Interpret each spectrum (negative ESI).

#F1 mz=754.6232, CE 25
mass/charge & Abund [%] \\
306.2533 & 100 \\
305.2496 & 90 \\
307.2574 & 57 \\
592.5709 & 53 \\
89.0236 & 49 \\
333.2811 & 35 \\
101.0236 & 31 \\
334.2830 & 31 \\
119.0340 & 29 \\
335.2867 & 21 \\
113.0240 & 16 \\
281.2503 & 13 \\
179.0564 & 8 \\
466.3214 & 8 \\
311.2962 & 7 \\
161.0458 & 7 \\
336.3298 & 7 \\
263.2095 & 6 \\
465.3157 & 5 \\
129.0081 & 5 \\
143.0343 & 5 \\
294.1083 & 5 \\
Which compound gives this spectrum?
The ion is C44H84NO8-. The spectrum may be mixed. RT 12.1 min.

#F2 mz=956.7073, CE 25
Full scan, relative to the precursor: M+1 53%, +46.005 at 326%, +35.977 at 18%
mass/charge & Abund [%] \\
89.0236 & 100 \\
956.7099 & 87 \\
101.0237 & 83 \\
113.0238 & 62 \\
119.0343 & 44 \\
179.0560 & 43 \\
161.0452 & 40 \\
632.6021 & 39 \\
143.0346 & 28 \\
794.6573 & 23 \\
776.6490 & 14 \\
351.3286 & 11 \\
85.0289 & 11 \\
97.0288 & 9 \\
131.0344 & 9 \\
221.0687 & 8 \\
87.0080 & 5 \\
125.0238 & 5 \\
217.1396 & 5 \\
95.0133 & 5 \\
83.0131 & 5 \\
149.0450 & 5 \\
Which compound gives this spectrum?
The ion is C53H98NO13-. RT 12.1 min.

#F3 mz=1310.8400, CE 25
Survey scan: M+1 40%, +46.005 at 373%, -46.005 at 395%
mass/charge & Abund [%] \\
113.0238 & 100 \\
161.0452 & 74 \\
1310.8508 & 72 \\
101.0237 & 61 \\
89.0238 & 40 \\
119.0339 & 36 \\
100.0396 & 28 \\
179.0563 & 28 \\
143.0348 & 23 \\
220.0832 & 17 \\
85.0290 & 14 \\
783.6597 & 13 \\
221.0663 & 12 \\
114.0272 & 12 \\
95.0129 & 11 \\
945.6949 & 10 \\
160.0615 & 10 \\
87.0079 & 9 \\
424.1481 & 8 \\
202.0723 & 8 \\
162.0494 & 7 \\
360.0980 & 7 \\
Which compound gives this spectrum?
The ion is C66H121N2O23-. The selected precursor is its M+1 isotope peak. RT 12.1 min.

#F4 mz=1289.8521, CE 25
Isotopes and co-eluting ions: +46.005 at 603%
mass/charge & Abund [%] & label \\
290.0892 & 100 & C11H16NO8- \\
87.0081 & 36 & C3H3O3- \\
1289.8529 & 26 & C67H121N2O21- (precursor) \\
142.0509 & 11 & C6H8NO3- \\
82.0302 & 10 & C4H4NO- \\
120.9588 & 10 &  \\
325.3933 & 8 &  \\
238.8824 & 7 &  \\
87.0132 & 7 &  \\
What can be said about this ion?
Tentatively GM3 d18:1/26:1, CCCCCCCCC=CCCCCCCCCCCCCCCCC(=O)NC(COC1OC(CO)C(OC2OC(CO)C(O)C(OC3(C(=O)O)CC(O)C(NC(C)=O)C(C(O)C(O)CO)O3)C2O)C(O)C1O)C(O)C=CCCCCCCCCCCCCC or a related isomer (C67H122N2O21, [M-H]-). Likely class: Sphingolipids. Estimated probability 0.51. RT 12.1 min.
Chance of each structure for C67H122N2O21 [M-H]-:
- GM3 d18:1/26:1, CCCCCCCCC=CCCCCCCCCCCCCCCCC(=O)NC(COC1OC(CO)C(OC2OC(CO)C(O)C(OC3(C(=O)O)CC(O)C(NC(C)=O)C(C(O)C(O)CO)O3)C2O)C(O)C1O)C(O)C=CCCCCCCCCCCCCC (0.39)
- GM3 d20:1/24:1, CCCCCCCCC=CCCCCCCCCCCCCCC(=O)NC(COC1OC(CO)C(OC2OC(CO)C(O)C(OC3(C(=O)O)CC(O)C(NC(C)=O)C(C(O)C(O)CO)O3)C2O)C(O)C1O)C(O)C=CCCCCCCCCCCCCCCC (0.12)
- other (0.49)

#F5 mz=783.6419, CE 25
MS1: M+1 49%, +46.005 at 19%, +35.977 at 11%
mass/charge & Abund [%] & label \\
783.6419 & 100 & C45H88N2O6P- (precursor) \\
168.0429 & 37 & C4H11NO4P- \\
78.9582 & 14 &  \\
305.2490 & 1 &  \\
306.2534 & 1 &  \\
309.2813 & 1 &  \\
320.2693 & 1 &  \\
281.2509 & 1 &  \\
319.2679 & 1 &  \\
310.2837 & 1 &  \\
715.5498 & 1 &  \\
Best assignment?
Probably SM 40:2;O2, C45H89N2O6P, as [M-H]-. Estimated probability 0.87. RT 12.2 min.

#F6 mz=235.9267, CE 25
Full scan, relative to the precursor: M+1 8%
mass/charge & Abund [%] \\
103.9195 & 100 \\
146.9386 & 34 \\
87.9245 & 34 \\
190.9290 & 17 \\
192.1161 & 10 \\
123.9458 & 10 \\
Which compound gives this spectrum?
Reads as inorganic or metal-containing ion. Estimated probability 0.80. RT 12.2 min.

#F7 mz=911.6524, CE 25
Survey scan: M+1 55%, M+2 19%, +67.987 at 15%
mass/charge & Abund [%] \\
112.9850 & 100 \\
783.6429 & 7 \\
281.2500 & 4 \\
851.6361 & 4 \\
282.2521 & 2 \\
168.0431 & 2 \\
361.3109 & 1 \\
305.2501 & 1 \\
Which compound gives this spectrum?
Tentative composition C48H93N2NaO10P-. Another ion of the same compound would help confirm this. RT 12.2 min.

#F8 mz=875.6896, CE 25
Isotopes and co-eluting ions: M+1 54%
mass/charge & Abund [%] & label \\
815.6680 & 100 & C46H92N2O7P- \\
168.0430 & 38 & C4H11NO4P- \\
78.9583 & 11 &  \\
122.9851 & 4 & C2H4O4P- \\
281.2508 & 3 &  \\
102.9564 & 2 &  \\
816.6600 & 2 &  \\
282.2528 & 2 &  \\
307.0096 & 1 &  \\
373.9615 & 1 &  \\
143.1567 & 1 &  \\
Annotation?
Probably SM 42:1;O3, C47H95N2O7P, as [M+HCOO]-. Estimated probability 0.85. RT 12.2 min.

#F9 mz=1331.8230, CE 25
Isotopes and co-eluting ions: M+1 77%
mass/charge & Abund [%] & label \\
290.0892 & 100 & C11H16NO8- \\
87.0081 & 42 & C3H3O3- \\
312.0711 & 40 & C11H15NNaO8- \\
1263.8350 & 38 &  \\
1285.8254 & 12 &  \\
301.9525 & 10 & C4H2N2O14-• \\
423.3723 & 6 & C27H48N2Na- \\
374.3730 & 6 &  \\
633.2291 & 5 &  \\
1260.5155 & 5 &  \\
116.1075 & 5 & C6H14NO- \\
Best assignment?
Tentatively GM3 d20:0/22:1, CCCCCCCCC=CCCCCCCCCCCCC(=O)NC(COC1OC(CO)C(OC2OC(CO)C(O)C(OC3(C(=O)O)CC(O)C(NC(C)=O)C(C(O)C(O)CO)O3)C2O)C(O)C1O)C(O)CCCCCCCCCCCCCCCCC or a related isomer (C65H120N2O21, [M-H+HCOONa]-). Another ion of the same compound would help confirm this. Estimated probability 0.51. RT 12.2 min.

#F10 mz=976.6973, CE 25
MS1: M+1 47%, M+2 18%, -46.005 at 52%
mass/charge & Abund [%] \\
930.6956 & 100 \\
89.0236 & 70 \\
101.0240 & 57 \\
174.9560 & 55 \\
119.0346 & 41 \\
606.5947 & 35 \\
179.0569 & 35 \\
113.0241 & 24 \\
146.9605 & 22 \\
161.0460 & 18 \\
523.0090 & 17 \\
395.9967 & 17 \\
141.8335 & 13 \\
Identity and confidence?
The ion is C52H98NO15-. RT 12.2 min.

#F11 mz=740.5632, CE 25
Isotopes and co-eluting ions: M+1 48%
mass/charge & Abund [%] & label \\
321.2811 & 100 & C21H37O2- \\
740.5637 & 22 & C42H79NO7P- (precursor) \\
281.2496 & 16 & C18H33O2- \\
295.2654 & 12 & C19H35O2- \\
307.2652 & 10 & C20H35O2- \\
436.2863 & 8 &  \\
418.2733 & 3 &  \\
279.2326 & 2 &  \\
293.2498 & 2 &  \\
140.0110 & 2 &  \\
335.2968 & 1 &  \\
196.0380 & 1 &  \\
Identity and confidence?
Tentative composition C42H79NO7P-. RT 12.2 min.

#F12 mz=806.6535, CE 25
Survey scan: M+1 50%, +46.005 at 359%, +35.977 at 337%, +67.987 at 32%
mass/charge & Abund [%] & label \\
644.6014 & 100 & C42H78NO3- \\
89.0236 & 76 &  \\
281.2496 & 68 & C18H33O2- \\
101.0237 & 63 &  \\
119.0342 & 47 &  \\
746.6382 & 42 &  \\
806.6528 & 40 & C48H88NO8- (precursor) \\
113.0239 & 28 & C5H5O3- \\
756.5911 & 22 &  \\
255.2339 & 21 & C16H31O2- \\
303.2349 & 20 & C20H31O2- \\
282.2539 & 17 &  \\
309.2816 & 15 & C20H37O2- \\
390.3761 & 13 & C26H48NO- \\
179.0560 & 12 & C6H11O6- \\
168.0430 & 10 & C8H8O4-• \\
283.2615 & 10 &  \\
365.3449 & 9 &  \\
161.0457 & 9 & C6H9O5- \\
131.0346 & 8 & C5H7O4- \\
388.3597 & 8 & C26H46NO- \\
256.2373 & 8 &  \\
Identity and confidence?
Tentatively the lipid HexCer 42:3;O2 (C48H89NO8, [M-H]-). Estimated probability 0.67. RT 12.2 min.

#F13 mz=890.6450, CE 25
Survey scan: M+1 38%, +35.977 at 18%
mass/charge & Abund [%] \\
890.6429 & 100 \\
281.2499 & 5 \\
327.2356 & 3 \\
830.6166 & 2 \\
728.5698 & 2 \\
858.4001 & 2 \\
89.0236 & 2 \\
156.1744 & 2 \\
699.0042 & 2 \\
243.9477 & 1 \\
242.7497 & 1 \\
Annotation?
Tentative composition C48H92NO11S-. This scan alone may not settle the call. RT 12.2 min.

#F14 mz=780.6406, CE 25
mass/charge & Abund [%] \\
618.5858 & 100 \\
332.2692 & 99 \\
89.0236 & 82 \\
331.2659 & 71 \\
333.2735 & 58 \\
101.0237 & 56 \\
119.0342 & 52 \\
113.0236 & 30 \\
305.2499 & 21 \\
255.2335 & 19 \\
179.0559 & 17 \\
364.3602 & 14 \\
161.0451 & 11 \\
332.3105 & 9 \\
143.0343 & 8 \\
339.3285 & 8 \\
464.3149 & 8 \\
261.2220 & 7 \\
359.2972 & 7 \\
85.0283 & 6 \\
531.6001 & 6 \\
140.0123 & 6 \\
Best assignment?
Likely formula C46H87NO8 ([M-H]-, ion C46H86NO8-). The spectrum may be mixed. RT 12.2 min.

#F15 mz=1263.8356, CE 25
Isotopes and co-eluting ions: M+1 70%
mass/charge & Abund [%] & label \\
290.0894 & 100 & C11H16NO8- \\
87.0080 & 36 &  \\
1263.8350 & 26 & C65H119N2O21- (precursor) \\
142.0506 & 7 & C6H8NO3- \\
126.0555 & 5 & C6H8NO2- \\
113.0237 & 5 &  \\
101.0238 & 4 & C4H5O3- \\
89.0237 & 4 &  \\
83.0130 & 3 &  \\
170.0459 & 3 &  \\
168.0670 & 3 &  \\
119.0348 & 3 &  \\
138.0556 & 2 &  \\
143.0345 & 2 &  \\
100.0397 & 2 &  \\
150.0559 & 2 &  \\
154.0505 & 2 &  \\
98.0602 & 2 &  \\
272.0793 & 1 &  \\
115.0029 & 1 &  \\
648.6315 & 1 &  \\
112.0397 & 1 &  \\
Best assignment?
Likely formula C65H120N2O21 ([M-H]-, ion C65H119N2O21-). Estimated probability 0.93. RT 12.2 min.
Chance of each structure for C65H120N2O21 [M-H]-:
- GM3 d18:1/24:0, CCCCCCCCCCCCCC=CC(O)C(COC1OC(CO)C(OC2OC(CO)C(O)C(OC3(C(=O)O)CC(O)C(NC(C)=O)C(C(O)C(O)CO)O3)C2O)C(O)C1O)NC(=O)CCCCCCCCCCCCCCCCCCCCCCC (0.28)
- GM3 d20:1/22:0, CCCCCCCCCCCCCCCC=CC(O)C(COC1OC(CO)C(OC2OC(CO)C(O)C(OC3(C(=O)O)CC(O)C(NC(C)=O)C(C(O)C(O)CO)O3)C2O)C(O)C1O)NC(=O)CCCCCCCCCCCCCCCCCCCCC (0.10)
- other (0.62)

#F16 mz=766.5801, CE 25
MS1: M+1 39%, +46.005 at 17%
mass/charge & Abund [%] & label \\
321.2812 & 100 & C21H37O2- \\
766.5775 & 19 & C44H81NO7P- (precursor) \\
303.2338 & 18 & C20H31O2- \\
283.2655 & 9 & C18H35O2- \\
462.3014 & 8 & C23H45NO6P- \\
333.2810 & 7 & C22H37O2- \\
307.2654 & 5 & C20H35O2- \\
305.2499 & 4 &  \\
140.0114 & 3 &  \\
444.2920 & 3 &  \\
259.2454 & 2 &  \\
78.9578 & 2 &  \\
187.9015 & 2 &  \\
Best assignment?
Tentative composition C44H81NO7P-. RT 12.2 min.

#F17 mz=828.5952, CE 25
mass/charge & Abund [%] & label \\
327.2348 & 100 & C22H31O2- \\
283.2426 & 45 &  \\
828.5911 & 34 & C49H83NO7P- (precursor) \\
518.3658 & 27 & C34H48NO3- \\
281.2509 & 23 &  \\
782.6462 & 23 &  \\
301.9486 & 22 &  \\
89.0238 & 16 & C3H5O3- \\
305.2533 & 11 &  \\
293.2486 & 11 & C19H33O2- \\
620.5917 & 11 &  \\
229.1974 & 11 & C17H25- \\
101.0239 & 10 & C4H5O3- \\
307.2668 & 10 &  \\
768.5800 & 9 &  \\
500.3540 & 9 & C27H51NO5P- \\
279.2359 & 8 &  \\
619.5900 & 7 &  \\
119.0347 & 7 & C4H7O4- \\
393.9255 & 7 &  \\
366.9807 & 7 &  \\
323.3667 & 6 &  \\
What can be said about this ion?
Tentatively the lipid PE O-44:8 (C49H84NO7P, [M-H]-). Estimated probability 0.50. The spectrum may be mixed. RT 12.2 min.

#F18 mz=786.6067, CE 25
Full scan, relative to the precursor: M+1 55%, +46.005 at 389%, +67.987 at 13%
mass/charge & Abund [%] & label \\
281.2497 & 100 & C18H33O2- \\
295.2654 & 45 & C19H35O2- \\
297.2811 & 34 & C19H37O2- \\
786.6152 & 28 &  \\
283.2652 & 16 & C18H35O2- \\
168.0432 & 8 & C4H11NO4P- \\
255.2330 & 6 & C16H31O2- \\
267.2337 & 5 & C17H31O2- \\
309.2821 & 5 &  \\
522.3619 & 4 &  \\
323.2974 & 4 &  \\
224.0706 & 3 &  \\
78.9585 & 3 &  \\
269.2501 & 2 &  \\
508.3431 & 2 &  \\
337.3141 & 2 &  \\
545.2623 & 1 &  \\
152.9955 & 1 &  \\
184.2112 & 1 &  \\
136.1824 & 1 &  \\
311.2955 & 1 &  \\
What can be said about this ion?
Likely formula C44H86NO8P ([M-H]-, ion C44H85NO8P-). Estimated probability 0.76. RT 12.3 min.

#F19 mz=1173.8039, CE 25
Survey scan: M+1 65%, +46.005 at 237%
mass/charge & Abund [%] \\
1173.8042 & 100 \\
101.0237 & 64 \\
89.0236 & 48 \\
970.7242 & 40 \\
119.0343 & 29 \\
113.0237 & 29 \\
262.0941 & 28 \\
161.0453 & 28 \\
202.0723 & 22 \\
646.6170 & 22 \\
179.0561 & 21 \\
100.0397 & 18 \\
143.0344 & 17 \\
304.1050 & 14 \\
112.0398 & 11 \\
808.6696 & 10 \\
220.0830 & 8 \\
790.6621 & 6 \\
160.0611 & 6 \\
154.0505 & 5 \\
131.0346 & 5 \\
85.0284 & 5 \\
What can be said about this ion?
The ion is C62H113N2O18-. RT 12.3 min.

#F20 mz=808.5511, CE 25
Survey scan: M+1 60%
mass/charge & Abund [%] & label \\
321.2811 & 100 & C21H37O2- \\
281.2498 & 75 & C18H33O2- \\
740.5646 & 40 & C42H79NO7P- \\
758.6157 & 20 &  \\
756.5923 & 18 &  \\
331.2667 & 18 &  \\
303.2346 & 13 & C20H31O2- \\
646.6031 & 12 &  \\
304.2381 & 11 &  \\
255.2332 & 11 & C16H31O2- \\
335.2981 & 10 &  \\
307.2652 & 10 & C20H35O2- \\
305.2444 & 9 &  \\
282.2524 & 9 &  \\
89.0239 & 8 & C3H5O3- \\
309.2837 & 8 &  \\
297.2790 & 8 &  \\
436.2850 & 7 &  \\
664.8432 & 7 &  \\
322.7071 & 6 &  \\
321.2384 & 6 &  \\
140.9361 & 6 &  \\
What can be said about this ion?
Tentative composition C43H80NNaO9P-. RT 12.3 min.

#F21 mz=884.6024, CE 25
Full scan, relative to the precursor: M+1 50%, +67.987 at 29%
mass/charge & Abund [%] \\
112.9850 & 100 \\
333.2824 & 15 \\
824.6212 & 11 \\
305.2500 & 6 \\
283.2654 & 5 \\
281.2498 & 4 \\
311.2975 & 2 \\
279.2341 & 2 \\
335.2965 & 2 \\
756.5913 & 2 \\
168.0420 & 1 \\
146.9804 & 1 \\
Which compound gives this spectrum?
The ion is C46H88NNaO11P-. Another ion of the same compound would help confirm this. RT 12.3 min.

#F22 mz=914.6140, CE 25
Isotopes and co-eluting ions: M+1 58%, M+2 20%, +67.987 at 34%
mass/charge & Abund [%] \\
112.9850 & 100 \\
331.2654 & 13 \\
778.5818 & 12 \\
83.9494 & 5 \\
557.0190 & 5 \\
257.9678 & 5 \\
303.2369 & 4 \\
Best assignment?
Tentative composition C47H90NNaO12P-. Another ion of the same compound would help confirm this. RT 12.3 min.

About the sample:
Species: Homo sapiens
MS platform: ABI Sciex 6600 TripleTOF
Strain: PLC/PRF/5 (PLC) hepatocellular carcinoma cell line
Material: Cultured cells
Genotype: wild type
Sample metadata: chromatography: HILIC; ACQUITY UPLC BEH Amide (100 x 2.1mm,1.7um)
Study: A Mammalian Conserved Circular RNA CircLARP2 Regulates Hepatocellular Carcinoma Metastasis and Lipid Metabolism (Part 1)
